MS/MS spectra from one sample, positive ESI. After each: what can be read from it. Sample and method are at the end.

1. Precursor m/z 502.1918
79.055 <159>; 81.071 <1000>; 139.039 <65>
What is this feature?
Ion formula probably C22H32NO12+. Collision energy 27.5.
Assigned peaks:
- 79.055 C6H7+
- 81.071 C6H9+
- 139.039 C7H7O3+

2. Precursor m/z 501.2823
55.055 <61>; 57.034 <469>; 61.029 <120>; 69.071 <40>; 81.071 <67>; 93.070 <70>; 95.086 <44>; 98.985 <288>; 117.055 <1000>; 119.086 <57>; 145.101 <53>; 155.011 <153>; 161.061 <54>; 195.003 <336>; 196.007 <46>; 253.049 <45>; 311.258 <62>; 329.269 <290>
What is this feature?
Fragments with one fitting formula: 145.101 C11H13+, 119.086 C9H11+, 117.055 C5H9O3+, 93.070 C7H9+. No confident formula. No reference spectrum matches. Collision energy 27.5.

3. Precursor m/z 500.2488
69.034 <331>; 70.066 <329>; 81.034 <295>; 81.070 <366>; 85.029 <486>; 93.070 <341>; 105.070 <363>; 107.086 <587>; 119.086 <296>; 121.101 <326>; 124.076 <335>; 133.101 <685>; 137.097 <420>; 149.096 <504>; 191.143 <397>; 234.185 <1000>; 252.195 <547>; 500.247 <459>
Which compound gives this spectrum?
Ion formula probably C24H38NO10+. Collision energy 27.5.
Assigned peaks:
- 69.034 C4H5O+
- 70.066 C4H8N+
- 81.034 C5H5O+
- 81.070 C6H9+
- 85.029 C4H5O2+
- 93.070 C7H9+
- 105.070 C8H9+
- 107.086 C8H11+
- 119.086 C9H11+
- 121.101 C9H13+
- 124.076 C7H10NO+
- 133.101 C10H13+
- 137.097 C9H13O+
- 149.096 C10H13O+
- 191.143 C13H19O+
- 234.185 C15H24NO+
- 500.247 precursor

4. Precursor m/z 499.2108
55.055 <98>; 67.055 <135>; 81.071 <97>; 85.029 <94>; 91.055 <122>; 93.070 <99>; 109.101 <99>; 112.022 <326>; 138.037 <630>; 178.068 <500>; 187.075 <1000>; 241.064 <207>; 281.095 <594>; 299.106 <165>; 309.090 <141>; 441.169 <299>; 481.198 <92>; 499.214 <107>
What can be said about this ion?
Fragments with one fitting formula: 109.101 C8H13+, 93.070 C7H9+, 91.055 C7H7+, 85.029 C4H5O2+. Ranked ion formulas (unconfirmed): C23H35N2O8S+ (86% of fragment height). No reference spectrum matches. Collision energy 27.5.

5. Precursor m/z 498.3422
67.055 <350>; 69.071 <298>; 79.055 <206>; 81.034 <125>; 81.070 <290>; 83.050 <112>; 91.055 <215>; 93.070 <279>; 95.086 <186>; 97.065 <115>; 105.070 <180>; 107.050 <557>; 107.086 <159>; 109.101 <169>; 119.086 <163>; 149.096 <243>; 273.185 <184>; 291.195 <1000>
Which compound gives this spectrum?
Likely formula C27H44O7 ([M+NH4]+, ion C27H48NO7+). Collision energy 27.5.
Assigned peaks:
- 67.055 C5H7+
- 69.071 C5H9+
- 79.055 C6H7+
- 81.034 C5H5O+
- 81.070 C6H9+
- 83.050 C5H7O+
- 91.055 C7H7+
- 93.070 C7H9+
- 95.086 C7H11+
- 97.065 C6H9O+
- 105.070 C8H9+
- 107.050 C7H7O+
- 107.086 C8H11+
- 109.101 C8H13+
- 119.086 C9H11+
- 149.096 C10H13O+
- 273.185 C18H25O2+
- 291.195 C18H27O3+

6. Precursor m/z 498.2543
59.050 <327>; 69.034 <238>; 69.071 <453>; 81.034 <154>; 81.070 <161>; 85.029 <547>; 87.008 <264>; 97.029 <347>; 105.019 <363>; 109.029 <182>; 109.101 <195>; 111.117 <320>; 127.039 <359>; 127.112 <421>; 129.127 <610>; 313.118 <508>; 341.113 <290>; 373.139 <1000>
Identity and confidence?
Likely formula C21H36O12 ([M+NH4]+, ion C21H40NO12+). Collision energy 27.5.
Assigned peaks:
- 59.050 C3H7O+
- 69.034 C4H5O+
- 69.071 C5H9+
- 81.034 C5H5O+
- 81.070 C6H9+
- 85.029 C4H5O2+
- 87.008 C3H3O3+
- 97.029 C5H5O2+
- 105.019 C3H5O4+
- 109.029 C6H5O2+
- 109.101 C8H13+
- 111.117 C8H15+
- 127.039 C6H7O3+
- 127.112 C8H15O+
- 129.127 C8H17O+

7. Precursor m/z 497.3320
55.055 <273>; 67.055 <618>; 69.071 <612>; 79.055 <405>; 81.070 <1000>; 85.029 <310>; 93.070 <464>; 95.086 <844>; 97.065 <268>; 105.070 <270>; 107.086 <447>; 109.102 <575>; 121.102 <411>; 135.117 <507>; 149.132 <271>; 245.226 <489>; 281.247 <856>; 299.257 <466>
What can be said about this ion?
Fragments with one fitting formula: 135.117 C10H15+, 121.102 C9H13+, 109.102 C8H13+, 107.086 C8H11+, 105.070 C8H9+, 97.065 C6H9O+, 95.086 C7H11+, 93.070 C7H9+, 85.029 C4H5O2+, 81.070 C6H9+. No confident formula. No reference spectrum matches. Collision energy 27.5.

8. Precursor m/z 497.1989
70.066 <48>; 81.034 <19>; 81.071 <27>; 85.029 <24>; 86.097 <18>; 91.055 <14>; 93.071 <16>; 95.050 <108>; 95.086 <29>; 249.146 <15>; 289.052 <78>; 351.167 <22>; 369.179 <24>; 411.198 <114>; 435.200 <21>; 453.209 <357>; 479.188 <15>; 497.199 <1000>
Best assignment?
Mass differences fit CO2 to 453.209. Fragments with one fitting formula: 95.086 C7H11+, 95.050 C6H7O+, 86.097 C5H12N+, 85.029 C4H5O2+. No confident formula. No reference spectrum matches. Collision energy 27.5.

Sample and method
Source given for the study: Morus alba
MS platform: Q Exactive
Data set: Reference metabolome of Morus alba, several tissues, redundant spectra removed
